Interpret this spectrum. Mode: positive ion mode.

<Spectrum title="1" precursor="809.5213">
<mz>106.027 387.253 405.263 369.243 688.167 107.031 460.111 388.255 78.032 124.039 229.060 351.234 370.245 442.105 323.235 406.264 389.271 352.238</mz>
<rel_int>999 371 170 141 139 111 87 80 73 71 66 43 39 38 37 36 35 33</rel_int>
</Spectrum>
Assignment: Best ion formula, uncertain: C48H73O10+. Another ion of the same compound would help confirm this. Observed at 297 s.

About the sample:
Sample origin: Homo sapiens
Acquired on: maXis
Study design: Stool and serum metabolomes of patients with inflammatory bowel disease (Crohn's disease, ulcerative colitis) and healthy controls were profiled by untargeted LC-MS/MS. The design compares disease groups and sample types to find molecular signatures of Crohn's disease location and severity.
Sample metadata: clinical group: ulcerative colitis; material: feces
Study: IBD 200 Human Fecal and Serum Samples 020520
